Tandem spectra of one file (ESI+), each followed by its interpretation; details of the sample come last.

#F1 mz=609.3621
x=107.085 y=36; x=121.102 y=41 (C9H13+); x=123.115 y=40 (C9H15+); x=125.093 y=36; x=133.100 y=63 (C10H13+); x=141.016 y=40; x=145.103 y=47; x=147.116 y=96 (C11H15+); x=151.152 y=35; x=157.100 y=38; x=159.036 y=52; x=159.111 y=55; x=161.129 y=117; x=173.126 y=55; x=184.073 y=56; x=197.136 y=44; x=199.150 y=65; x=213.159 y=38; x=253.187 y=59; x=255.210 y=1000 (C19H27+); x=256.213 y=212; x=271.210 y=47; x=273.220 y=453 (C19H29O+); x=274.228 y=117; x=329.258 y=36; x=335.226 y=65; x=357.282 y=94; x=397.312 y=144; x=399.311 y=44 (C23H43O5+); x=415.327 y=58; x=433.343 y=49 (C31H45O+ (loss of C2H8O9)); x=449.219 y=49; x=449.259 y=94; x=571.253 y=35; x=592.337 y=34; x=607.396 y=35.
-> Ion formula probably C33H53O10+. RT = 5.5 min

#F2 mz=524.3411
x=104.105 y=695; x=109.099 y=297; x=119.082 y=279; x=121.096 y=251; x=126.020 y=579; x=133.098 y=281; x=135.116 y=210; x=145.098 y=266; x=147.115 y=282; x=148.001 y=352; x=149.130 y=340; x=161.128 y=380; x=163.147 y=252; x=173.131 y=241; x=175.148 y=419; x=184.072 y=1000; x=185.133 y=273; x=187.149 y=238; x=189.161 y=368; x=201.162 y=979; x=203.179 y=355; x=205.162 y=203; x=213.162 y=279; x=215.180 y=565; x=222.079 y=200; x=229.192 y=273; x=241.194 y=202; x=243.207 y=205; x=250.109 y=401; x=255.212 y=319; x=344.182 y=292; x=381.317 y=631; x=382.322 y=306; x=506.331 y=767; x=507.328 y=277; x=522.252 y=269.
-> Precursor loses H2O to 506.331. Fragments with one fitting formula: 163.147 C12H19+. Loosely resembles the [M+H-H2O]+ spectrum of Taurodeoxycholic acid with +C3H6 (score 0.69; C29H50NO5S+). RT = 5.3 min

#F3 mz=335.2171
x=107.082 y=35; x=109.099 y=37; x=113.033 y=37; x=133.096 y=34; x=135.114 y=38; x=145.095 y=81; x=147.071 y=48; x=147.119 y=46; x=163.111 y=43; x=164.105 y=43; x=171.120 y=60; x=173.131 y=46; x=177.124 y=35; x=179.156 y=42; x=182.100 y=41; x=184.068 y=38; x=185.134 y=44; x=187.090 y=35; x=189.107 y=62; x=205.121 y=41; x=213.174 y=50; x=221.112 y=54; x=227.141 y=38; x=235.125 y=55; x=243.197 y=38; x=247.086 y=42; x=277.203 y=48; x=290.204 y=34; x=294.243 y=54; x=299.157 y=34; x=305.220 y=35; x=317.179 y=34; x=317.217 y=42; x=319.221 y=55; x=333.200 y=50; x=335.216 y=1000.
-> Ion formula probably C20H31O4+. A better scan would help confirm this. RT = 5.5 min

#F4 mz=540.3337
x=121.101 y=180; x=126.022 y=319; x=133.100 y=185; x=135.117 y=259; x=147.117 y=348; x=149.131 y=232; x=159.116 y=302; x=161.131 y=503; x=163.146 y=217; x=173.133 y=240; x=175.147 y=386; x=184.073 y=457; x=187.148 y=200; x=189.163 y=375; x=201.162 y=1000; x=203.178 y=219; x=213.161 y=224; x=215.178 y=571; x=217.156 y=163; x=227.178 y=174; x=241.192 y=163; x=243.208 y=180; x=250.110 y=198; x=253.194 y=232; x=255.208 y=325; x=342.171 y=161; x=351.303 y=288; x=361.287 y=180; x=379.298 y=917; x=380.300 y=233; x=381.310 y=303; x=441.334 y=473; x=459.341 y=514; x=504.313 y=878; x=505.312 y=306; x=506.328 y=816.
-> Precursor loses 2 H2O to 504.313. Fragments with one fitting formula: 159.116 C12H15+, 135.117 C10H15+, 121.101 C9H13+. Formula candidates: C29H50NO6S+, score 0.47. RT = 5.3 min

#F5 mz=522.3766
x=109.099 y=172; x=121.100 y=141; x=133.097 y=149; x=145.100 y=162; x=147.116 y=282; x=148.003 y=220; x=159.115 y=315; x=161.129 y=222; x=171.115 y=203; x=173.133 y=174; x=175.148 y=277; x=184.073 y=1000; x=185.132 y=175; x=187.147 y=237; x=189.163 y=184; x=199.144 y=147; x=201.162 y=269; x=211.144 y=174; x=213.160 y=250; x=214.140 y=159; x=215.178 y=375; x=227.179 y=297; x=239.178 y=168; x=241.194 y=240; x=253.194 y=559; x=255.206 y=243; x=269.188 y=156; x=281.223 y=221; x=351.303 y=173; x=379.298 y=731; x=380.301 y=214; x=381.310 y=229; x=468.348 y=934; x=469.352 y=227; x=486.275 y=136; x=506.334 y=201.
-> Formula candidates: C30H52NO6+, score 0.65. If C30H52NO6+: fragments: 468.348 C30H46NO3+, 381.310 C27H41O+, 379.298 C27H39O+, 281.223 C21H29+, 269.188 C19H25O+, 253.194 C19H25+, 241.194 C18H25+, 239.178 C18H23+, 227.179 C17H23+, 215.178 C16H23+, 214.140 C11H20NO3+, 201.162 C15H21+, 189.163 C14H21+, 187.147 C14H19+, 185.132 C14H17+, 184.073 C12H10NO+, 175.148 C13H19+, 171.115 C13H15+, 159.115 C12H15+, 147.116 C11H15+, 145.100 C11H13+, 121.100 C9H13+, 109.099 C8H13+. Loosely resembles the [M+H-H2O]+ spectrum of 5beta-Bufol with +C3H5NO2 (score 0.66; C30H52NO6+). RT = 5.4 min

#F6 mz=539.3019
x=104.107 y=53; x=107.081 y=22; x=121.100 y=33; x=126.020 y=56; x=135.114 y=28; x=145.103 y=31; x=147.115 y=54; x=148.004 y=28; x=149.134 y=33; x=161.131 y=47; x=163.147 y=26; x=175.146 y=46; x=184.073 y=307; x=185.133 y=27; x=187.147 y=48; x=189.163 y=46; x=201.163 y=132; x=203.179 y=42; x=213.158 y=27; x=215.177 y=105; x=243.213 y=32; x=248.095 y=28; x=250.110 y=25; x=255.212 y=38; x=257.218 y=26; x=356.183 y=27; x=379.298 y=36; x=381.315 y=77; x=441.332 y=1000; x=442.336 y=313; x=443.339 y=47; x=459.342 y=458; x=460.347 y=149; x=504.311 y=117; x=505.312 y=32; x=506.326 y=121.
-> Precursor loses SO3 to 459.342. Fragments with one fitting formula: 104.107 C5H14NO+. RT = 5.4 min

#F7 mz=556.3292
x=126.021 y=86 (C2H8NO3S+); x=145.100 y=110 (C11H13+); x=159.116 y=149 (C12H15+); x=161.132 y=80 (C12H17+); x=171.117 y=99 (C13H15+); x=173.131 y=92 (C13H17+); x=184.072 y=128; x=185.133 y=99 (C11H21S+); x=199.147 y=112 (C15H19+); x=201.162 y=74 (C15H21+); x=211.148 y=85; x=213.162 y=136 (C16H21+); x=215.178 y=67 (C16H23+); x=225.165 y=130 (C14H25S+); x=227.180 y=86; x=239.179 y=111 (C18H23+); x=251.180 y=139; x=253.192 y=172 (C19H25+); x=267.210 y=478; x=268.212 y=87; x=279.210 y=190; x=321.256 y=143 (C21H37S+); x=349.289 y=346; x=350.289 y=96 (C18H40NO5+); x=359.269 y=104 (C27H35+ (loss of C2H15NO7S)); x=377.282 y=578; x=378.283 y=197; x=395.294 y=79; x=457.327 y=501; x=458.331 y=155; x=475.337 y=458 (C29H47O5+ (loss of H3NO2S)); x=476.343 y=137; x=502.298 y=1000 (C29H44NO4S+ (loss of 3 H2O)); x=503.300 y=394; x=504.300 y=100; x=520.305 y=85 (C29H46NO5S+ (loss of 2 H2O)).
-> Likely formula C29H49NO7S ([M+H]+, ion C29H50NO7S+). Likely class: Steroids and steroid derivatives. RT = 4.8 min.
Ranked candidates for C29H49NO7S [M+H]+: CC(=CCCC(C)C1CCC2C3C(O)CC4CC(O)CCC4(C)C3CC(O)C12C)C(=O)NCCS(=O)(=O)O (in silico) (0.12) | not listed (0.88)

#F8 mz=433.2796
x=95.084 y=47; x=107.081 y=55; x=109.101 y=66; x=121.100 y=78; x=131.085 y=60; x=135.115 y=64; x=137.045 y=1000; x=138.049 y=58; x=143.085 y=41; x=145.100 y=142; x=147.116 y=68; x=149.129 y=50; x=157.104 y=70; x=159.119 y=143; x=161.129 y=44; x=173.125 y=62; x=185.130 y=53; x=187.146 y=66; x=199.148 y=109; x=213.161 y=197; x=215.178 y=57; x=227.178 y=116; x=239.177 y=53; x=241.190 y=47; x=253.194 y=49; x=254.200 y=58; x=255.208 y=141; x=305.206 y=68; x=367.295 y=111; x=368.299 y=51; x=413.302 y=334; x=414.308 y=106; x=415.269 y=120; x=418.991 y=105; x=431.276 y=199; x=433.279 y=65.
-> Precursor loses H2O to 415.269. Fragments with one fitting formula: 131.085 C10H11+, 109.101 C8H13+. RT = 5.2 min

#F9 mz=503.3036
x=126.020 y=372; x=133.102 y=151 (C7H17S+); x=147.115 y=139 (C11H15+); x=148.003 y=1000; x=149.132 y=221 (C11H17+); x=159.114 y=108; x=161.131 y=195 (C12H17+); x=163.147 y=109 (C12H19+); x=175.145 y=128 (C13H19+); x=177.130 y=112 (C9H21OS+); x=187.145 y=125; x=189.164 y=166; x=199.147 y=147 (C15H19+); x=201.161 y=118 (C15H21+); x=208.063 y=188; x=211.148 y=143; x=213.162 y=134 (C16H21+); x=215.179 y=335 (C16H23+); x=217.196 y=104 (C13H29S+); x=229.161 y=128 (C13H25OS+); x=241.192 y=124 (C18H25+); x=243.208 y=112 (C18H27+); x=253.195 y=108; x=255.206 y=114; x=321.256 y=123; x=339.265 y=213 (C24H35O+ (loss of C2H12O6S)); x=351.302 y=875 (C23H43S+ (loss of C3H4O7)); x=352.307 y=241; x=369.312 y=128 (C23H45OS+ (loss of C3H2O6)); x=387.326 y=161 (C23H47O2S+ (loss of C3O5)); x=449.274 y=120; x=464.285 y=345; x=465.290 y=307; x=466.280 y=212; x=486.262 y=168; x=488.280 y=568.
-> Ion formula probably C26H47O7S+. RT = 5.1 min.
Ranked candidates for C26H46O7S [M+H]+: CCC1C(O)C2C3CCC(C(C)CCCOS(=O)(=O)O)C3(C)CC(O)C2C2(C)CCC(O)CC12 (0.40) | CCC1C(O)C2C3CCC(C(C)CC(C)(O)OS(=O)(=O)O)C3(C)CCC2C2(C)CCC(O)CC12 (0.05) | not listed (0.55)

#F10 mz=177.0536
x=109.024 y=11; x=111.029 y=12; x=111.044 y=19; x=121.027 y=472 (C7H5O2+ (loss of C3H4O)); x=122.027 y=50; x=122.109 y=10; x=148.953 y=12; x=149.023 y=1000 (C8H5O3+ (loss of C2H4)); x=150.004 y=19; x=150.026 y=118; x=167.036 y=18; x=169.036 y=16.
-> [M+H-H2O]+ of C10H10O4; best candidate, uncertain: Monoethyl phthalate, CCOC(=O)c1ccccc1C(=O)O. Likely class: Benzene and substituted derivatives. RT = 4.9 min.
Ranked candidates for C10H10O4 [M+H-H2O]+: Monoethyl phthalate, CCOC(=O)c1ccccc1C(=O)O (0.60) | not listed (0.40)

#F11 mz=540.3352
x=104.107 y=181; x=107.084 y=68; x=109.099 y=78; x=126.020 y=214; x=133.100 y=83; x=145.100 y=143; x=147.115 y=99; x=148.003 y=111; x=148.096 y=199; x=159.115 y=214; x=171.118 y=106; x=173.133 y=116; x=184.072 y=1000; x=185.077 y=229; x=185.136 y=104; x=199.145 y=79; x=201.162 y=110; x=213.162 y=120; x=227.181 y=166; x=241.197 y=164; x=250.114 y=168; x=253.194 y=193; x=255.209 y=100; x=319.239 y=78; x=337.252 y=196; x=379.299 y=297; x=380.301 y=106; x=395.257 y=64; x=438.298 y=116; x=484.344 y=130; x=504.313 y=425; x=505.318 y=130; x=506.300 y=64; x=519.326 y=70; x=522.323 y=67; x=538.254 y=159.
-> Precursor loses 2 H2O to 504.313. Fragments with one fitting formula: 148.096 C6H14NO3+, 104.107 C5H14NO+. Often a marker: 104.107 (choline); isomers are possible. RT = 4.9 min

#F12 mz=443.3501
x=95.085 y=102 (C7H11+); x=107.083 y=128; x=109.102 y=126; x=119.085 y=170 (C9H11+); x=121.101 y=214 (C9H13+); x=133.100 y=113 (C10H13+); x=135.116 y=123 (C10H15+); x=136.060 y=202; x=145.097 y=82; x=147.116 y=160 (C11H15+); x=149.131 y=51 (C11H17+); x=159.115 y=59 (C12H15+); x=161.130 y=120 (C12H17+); x=163.150 y=75; x=173.133 y=150; x=175.116 y=71; x=175.146 y=159 (C13H19+); x=177.163 y=1000 (C13H21+); x=178.168 y=149; x=184.075 y=117; x=185.133 y=64 (C14H17+); x=187.149 y=200; x=189.164 y=278 (C14H21+); x=190.166 y=50; x=191.180 y=114 (C14H23+); x=201.164 y=167 (C15H21+); x=203.176 y=350 (C15H23+); x=211.146 y=53 (C16H19+); x=215.174 y=55; x=217.192 y=66 (C16H25+); x=227.177 y=90 (C17H23+); x=233.149 y=122; x=249.186 y=54; x=253.193 y=50 (C19H25+ (loss of C10H22O3)); x=255.205 y=68; x=379.335 y=54 (C28H43+ (loss of CH2O2 + H2O)).
-> Likely formula C29H46O3 ([M+H]+, ion C29H47O3+). RT = 5.6 min

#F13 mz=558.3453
x=119.085 y=55 (C9H11+); x=126.021 y=173 (C2H8NO3S+); x=133.101 y=54 (C10H13+); x=145.100 y=172 (C11H13+); x=147.118 y=65 (C8H19S+); x=159.117 y=193 (C12H15+); x=161.130 y=66 (C12H17+); x=171.116 y=97 (C13H15+); x=173.130 y=77 (C13H17+); x=185.129 y=55; x=187.148 y=66 (C14H19+); x=199.148 y=135 (C15H19+); x=201.163 y=58 (C15H21+); x=213.162 y=173 (C16H21+); x=222.081 y=54; x=227.178 y=162 (C17H23+); x=241.194 y=164 (C18H25+); x=250.110 y=183 (C10H20NO4S+); x=253.193 y=186 (C19H25+); x=254.197 y=52; x=255.210 y=120 (C19H27+); x=267.207 y=50 (C20H27+); x=269.188 y=73 (C19H25O+); x=281.224 y=68 (C21H29+); x=351.298 y=50; x=379.298 y=519; x=380.299 y=150; x=457.329 y=354; x=458.332 y=223; x=459.334 y=59; x=475.335 y=104 (C29H47O5+ (loss of H5NO2S)); x=476.341 y=73 (C25H50NO5S+ (loss of C4H2O2)); x=502.297 y=67; x=504.314 y=1000 (C29H46NO4S+ (loss of 3 H2O)); x=505.318 y=354; x=506.314 y=102 (C25H48NO7S+ (loss of C4H4)).
-> [M+H]+ of C29H51NO7S; a weak lead is CC(CCCC(C)C1CCC2C3C(O)CC4CC(O)CCC4(C)C3CC(O)C12C)C(=O)NCCS(=O)(=O)O or something close to it. Likely class: Steroids and steroid derivatives. RT = 4.9 min.
Ranked candidates for C29H51NO7S [M+H]+: CC(CCCC(C)C1CCC2C3C(O)CC4CC(O)CCC4(C)C3CC(O)C12C)C(=O)NCCS(=O)(=O)O (0.39) | not listed (0.61)

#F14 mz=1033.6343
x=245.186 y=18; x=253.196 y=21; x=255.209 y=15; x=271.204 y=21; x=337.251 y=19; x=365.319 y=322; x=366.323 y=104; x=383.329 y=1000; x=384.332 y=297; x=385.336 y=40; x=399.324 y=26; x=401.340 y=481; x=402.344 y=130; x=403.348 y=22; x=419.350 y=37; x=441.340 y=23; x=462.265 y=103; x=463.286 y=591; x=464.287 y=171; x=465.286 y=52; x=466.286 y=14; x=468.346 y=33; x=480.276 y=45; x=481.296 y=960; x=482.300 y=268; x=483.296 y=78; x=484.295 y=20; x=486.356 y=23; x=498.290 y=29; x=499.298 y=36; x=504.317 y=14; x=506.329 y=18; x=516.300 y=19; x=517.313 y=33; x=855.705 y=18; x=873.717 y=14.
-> Ion formula probably C54H97O14S2+. RT = 5.3 min

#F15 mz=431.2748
x=107.085 y=40 (C8H11+); x=109.100 y=44 (C8H13+); x=119.087 y=45; x=133.100 y=78 (C10H13+); x=136.057 y=47; x=137.046 y=165; x=145.100 y=60 (C11H13+); x=147.116 y=91 (C11H15+); x=159.115 y=84; x=161.131 y=49 (C12H17+); x=171.115 y=34 (C13H15+); x=173.131 y=36 (C13H17+); x=174.132 y=37; x=175.148 y=61 (C13H19+); x=185.132 y=37 (C14H17+); x=187.141 y=38; x=199.149 y=33; x=201.161 y=45; x=209.132 y=38 (C16H17+); x=213.163 y=48 (C16H21+); x=215.180 y=57 (C16H23+); x=227.177 y=47; x=253.189 y=72; x=254.204 y=45; x=255.215 y=39; x=281.232 y=46; x=321.256 y=46; x=339.266 y=39; x=355.262 y=79 (C24H35O2+ (loss of H5NaO3)); x=356.267 y=49; x=413.303 y=72; x=414.299 y=49; x=428.325 y=57; x=429.268 y=36; x=429.322 y=66; x=431.276 y=1000.
-> Ion formula probably C24H40NaO5+. RT = 5.0 min

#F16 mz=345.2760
x=105.068 y=76 (C8H9+); x=107.085 y=203 (C8H11+); x=109.101 y=149 (C8H13+); x=119.087 y=108; x=121.099 y=231 (C9H13+); x=135.113 y=95; x=145.096 y=201; x=147.115 y=240 (C11H15+ (loss of C12H22O2)); x=149.094 y=98 (C10H13O+ (loss of C13H24O)); x=151.111 y=81 (C10H15O+ (loss of C13H22O)); x=159.105 y=78; x=159.118 y=100; x=161.124 y=201; x=163.107 y=90; x=173.128 y=174; x=185.132 y=84 (C14H17+ (loss of C9H20O2)); x=187.146 y=140 (C14H19+ (loss of C9H18O2)); x=197.130 y=68; x=226.174 y=66; x=227.171 y=141; x=229.157 y=69 (C16H21O+ (loss of C7H16O)); x=233.161 y=72; x=253.195 y=71; x=255.208 y=1000 (C19H27+ (loss of C4H10O2)); x=256.211 y=213; x=273.222 y=112; x=274.223 y=83; x=284.240 y=73; x=284.295 y=206; x=307.246 y=98; x=309.213 y=82; x=309.258 y=157 (C23H33+ (loss of 2 H2O)); x=311.259 y=72; x=327.232 y=94; x=329.247 y=122 (C22H33O2+ (loss of CH4)); x=343.229 y=70.
-> Ion formula probably C23H37O2+. RT = 5.6 min

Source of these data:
Source given for the study: animalia
Instrument: maXis
Preparation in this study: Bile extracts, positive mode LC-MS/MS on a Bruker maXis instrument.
Method: positive mode LC-MS/MS, maXis
Material: bile
Data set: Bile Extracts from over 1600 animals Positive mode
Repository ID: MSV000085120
